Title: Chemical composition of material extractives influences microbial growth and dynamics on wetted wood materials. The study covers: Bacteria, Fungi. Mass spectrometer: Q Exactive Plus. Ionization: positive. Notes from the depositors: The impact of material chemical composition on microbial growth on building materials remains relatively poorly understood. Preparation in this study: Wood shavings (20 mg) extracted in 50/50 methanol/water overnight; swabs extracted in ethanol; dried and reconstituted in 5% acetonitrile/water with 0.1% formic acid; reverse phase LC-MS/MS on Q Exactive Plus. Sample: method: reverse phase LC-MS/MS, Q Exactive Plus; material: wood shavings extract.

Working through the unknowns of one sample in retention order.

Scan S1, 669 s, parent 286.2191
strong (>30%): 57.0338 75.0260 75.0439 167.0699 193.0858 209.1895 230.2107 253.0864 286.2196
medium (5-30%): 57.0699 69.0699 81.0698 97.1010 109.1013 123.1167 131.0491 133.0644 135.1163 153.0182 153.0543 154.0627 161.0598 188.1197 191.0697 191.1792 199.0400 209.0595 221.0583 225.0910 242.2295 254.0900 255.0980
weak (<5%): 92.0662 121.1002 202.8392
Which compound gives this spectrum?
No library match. No formula scored well. Losses from the precursor: CO2 to 242.2295. Low-mass fragments fit 123.1167 C9H15+, 109.1013 C8H13+, 97.1010 C7H13+, 81.0698 C6H9+, 75.0439 C3H7O2+, 69.0699 C5H9+, 57.0699 C4H9+, 57.0338 C3H5O+.

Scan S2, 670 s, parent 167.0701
strong (>30%): 137.0596 [C8H9O2+ (CH2O lost)] 167.0700 [C9H11O3+ precursor]
medium (5-30%): 59.0491 [C3H7O+ (C6H4O2 lost)] 73.0647 107.0489 [C7H7O+ (C2H4O2 lost)] 111.0206 149.0237
weak (<5%): 79.0540 [C6H7+ (C3H4O3 lost)] 80.1137 81.0699 [C6H9+ (C3H2O3 lost)] 89.0595 105.0336 [C7H5O+ (C2H6O2 lost)] 107.0853 121.0276 [C7H5O2+ (C2H6O lost)] 121.1004 124.9561 142.9666 143.9660 149.0600 [C9H9O2+ (H2O lost)]
What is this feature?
C9H11O3+; most likely C9H10O3 as [M+H]+. No structure assigned.

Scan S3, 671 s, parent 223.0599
strong (>30%): 149.0232 [C8H5O3+ (C3H6O2 lost)] 223.0600 [C11H11O5+ precursor]
medium (5-30%): 113.9637 137.9641 138.9720 141.9583 159.9454 177.0544 [C10H9O3+ (CH2O2 lost)] 182.9619 208.0367
weak (<5%): 73.0648 97.9686 140.9615 141.9354 150.0271 155.9746 156.9824
Best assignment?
C11H11O5+; most likely C11H10O5 as [M+H]+. No structure assigned.
Structure candidates for C11H10O5 [M+H]+, most likely first: ethyl 2-(1,3-benzodioxol-5-yl)-2-oxoacetate, CCOC(=O)C(=O)c1ccc2c(c1)OCO2, p=0.06 | 2-(2-oxopropoxycarbonyl)benzoic acid, CC(=O)COC(=O)c1ccccc1C(=O)O, p=0.06 | 2-(oxiran-2-ylmethoxycarbonyl)benzoic acid, O=C(O)c1ccccc1C(=O)OCC1CO1, p=0.04 | other, p=0.84

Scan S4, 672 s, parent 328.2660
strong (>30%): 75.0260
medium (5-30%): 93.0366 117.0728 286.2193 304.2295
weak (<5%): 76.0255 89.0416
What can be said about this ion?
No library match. Candidate ion formulas, none certain: C19H38NOS+ 0.16. Losses from the precursor: C3H6 to 286.2193.

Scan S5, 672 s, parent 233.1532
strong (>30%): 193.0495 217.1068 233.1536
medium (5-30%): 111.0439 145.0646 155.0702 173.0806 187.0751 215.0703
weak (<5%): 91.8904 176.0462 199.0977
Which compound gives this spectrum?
Best ion formula, uncertain: C15H21O2+. This spectrum alone may not be enough to confirm it. Much of the strong signal is not assigned to this ion.

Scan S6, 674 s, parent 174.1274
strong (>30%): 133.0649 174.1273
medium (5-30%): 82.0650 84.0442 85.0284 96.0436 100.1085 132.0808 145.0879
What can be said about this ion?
Best ion formula, uncertain: C12H16N+.

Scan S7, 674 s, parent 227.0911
strong (>30%): 99.9689 101.9643 140.0467 [C7H8O3+•] 155.0702 [C8H11O3+ (C3H4O2 lost)] 167.0700 [C9H11O3+ (C2H4O2 lost)] 181.0494 [C9H9O4+ (C2H6O lost)] 186.2215 209.0806 [C11H13O4+ (H2O lost)]
medium (5-30%): 57.0700 [C4H9+ (C7H6O5 lost)] 73.0282 [C3H5O2+ (C8H10O3 lost)] 81.0699 [C6H9+ (C5H6O5 lost)] 93.0699 [C7H9+ (C4H6O5 lost)] 95.0487 [C6H7O+ (C5H8O4 lost)] 98.9611 100.9567 105.0332 [C7H5O+ (C4H10O4 lost)] 114.9561 115.9638 116.9514 117.9596 117.9797 119.9753 121.0647 [C8H9O+ (C3H6O4 lost)] 123.0434 [C7H7O2+ (C4H8O3 lost)] 143.9588 145.9542 149.0594 [C9H9O2+ (C2H6O3 lost)] 168.0731 177.0548 [C10H9O3+ (CH6O2 lost)] 182.0527 227.0902 [C11H15O5+ precursor]
weak (<5%): 55.0177 [C3H3O+ (C8H12O4 lost)] 80.0341 85.1012
What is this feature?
C11H15O5+; most likely C11H14O5 as [M+H]+. No structure assigned. Likely class: Organooxygen compounds.
Structure candidates for C11H14O5 [M+H]+, most likely first: COc1cc(C(=O)CCO)cc(OC)c1O, p=0.34 | 3-hydroxy-1-(3-hydroxy-4,5-dimethoxyphenyl)propan-1-one, COc1cc(C(=O)CCO)cc(O)c1OC, p=0.07 | other, p=0.59

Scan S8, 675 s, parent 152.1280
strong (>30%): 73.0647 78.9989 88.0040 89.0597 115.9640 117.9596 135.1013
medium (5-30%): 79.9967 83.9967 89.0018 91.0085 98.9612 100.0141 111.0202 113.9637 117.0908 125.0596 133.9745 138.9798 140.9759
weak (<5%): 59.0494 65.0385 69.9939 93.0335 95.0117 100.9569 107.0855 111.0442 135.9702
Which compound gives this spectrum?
Tentatively 2-(2-Ethoxyethoxy)ethanol, CCOCCOCCO (C6H14O3, [M+NH4]+). Much of the strong signal is not assigned to this ion.

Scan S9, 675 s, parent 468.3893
strong (>30%): 89.0595 133.0859 153.0180
medium (5-30%): 57.0700 [C4H9+] 70.1009 71.0855 [C5H11+] 113.9331 239.0893 341.2271 376.2561 439.0125
What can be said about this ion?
[M+NH4]+ of C24H50O7; a weak lead is Hexaethylene glycol monododecyl ether, CCCCCCCCCCCCOCCOCCOCCOCCOCCOCCO or something close to it. Likely class: Organooxygen compounds.
Structure candidates for C24H50O7 [M+NH4]+, most likely first: Hexaethylene glycol monododecyl ether, CCCCCCCCCCCCOCCOCCOCCOCCOCCOCCO, p=0.55 | other, p=0.45

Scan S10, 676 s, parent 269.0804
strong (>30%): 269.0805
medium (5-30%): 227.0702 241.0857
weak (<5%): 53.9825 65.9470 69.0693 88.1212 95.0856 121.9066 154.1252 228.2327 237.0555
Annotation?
The ion is C16H13O4+.

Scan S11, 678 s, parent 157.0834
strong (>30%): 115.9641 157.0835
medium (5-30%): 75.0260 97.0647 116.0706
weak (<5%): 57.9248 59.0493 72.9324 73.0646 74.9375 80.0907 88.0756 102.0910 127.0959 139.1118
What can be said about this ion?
The ion is C6H14NaO3+. This ion alone may not settle the call.

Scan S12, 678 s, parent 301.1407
strong (>30%): 167.0701 [C9H11O3+ (C7H11NaO lost)] 227.0696
medium (5-30%): 75.0257 137.0593 [C8H9O2+ (C8H13NaO2 lost)] 147.0438 [C9H7O2+ (C7H15NaO2 lost)] 153.0551 [C8H9O3+ (C8H13NaO lost)] 168.0734 237.0550 241.0846 269.0805
weak (<5%): 62.0589
Best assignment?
Best ion formula, uncertain: C16H22NaO4+.

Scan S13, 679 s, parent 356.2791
strong (>30%): 161.0959 [C11H13O+ (C9H25NO3 lost)] 177.0904 [C11H13O2+ (C9H25NO2 lost)] 249.1849
medium (5-30%): 75.0261 118.0779 [C9H10+•] 176.1193 [C12H16O+•] 250.1889
weak (<5%): 160.1247 175.1105
What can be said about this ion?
Tentatively 1,4-bis(2-tert-butylperoxypropan-2-yl)benzene, CC(C)(C)OOC(C)(C)c1ccc(C(C)(C)OOC(C)(C)C)cc1 (C20H34O4, [M+NH4]+).
Structure candidates for C20H34O4 [M+NH4]+, most likely first: 1,4-bis(2-tert-butylperoxypropan-2-yl)benzene, CC(C)(C)OOC(C)(C)c1ccc(C(C)(C)OOC(C)(C)C)cc1, p=0.57 | other, p=0.43

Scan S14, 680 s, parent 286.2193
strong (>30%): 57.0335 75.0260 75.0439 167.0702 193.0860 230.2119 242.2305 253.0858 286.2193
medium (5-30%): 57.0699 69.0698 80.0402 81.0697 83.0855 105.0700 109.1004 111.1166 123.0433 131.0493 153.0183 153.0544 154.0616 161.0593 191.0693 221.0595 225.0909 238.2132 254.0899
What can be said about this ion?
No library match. No formula scored well. Losses from the precursor: CO2 to 242.2305. Low-mass fragments fit 111.1166 C8H15+, 83.0855 C6H11+, 81.0697 C6H9+, 75.0439 C3H7O2+, 69.0698 C5H9+, 57.0699 C4H9+, 57.0335 C3H5O+.

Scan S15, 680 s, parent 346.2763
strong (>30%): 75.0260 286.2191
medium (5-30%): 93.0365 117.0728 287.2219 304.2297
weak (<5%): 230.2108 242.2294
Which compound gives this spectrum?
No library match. Candidate ion formulas, none certain: C19H40NO2S+ 0.51. The first would be C19H39NO2S as [M+H]+. If C19H40NO2S+: fragments: 304.2297 C16H34NO2S+, 286.2191 C16H32NOS+, 230.2108 C13H28NO2+, 117.0728 C6H13S+, 93.0365 C3H9OS+, 75.0260 C3H7S+. Losses from the precursor: C3H6 to 304.2297.
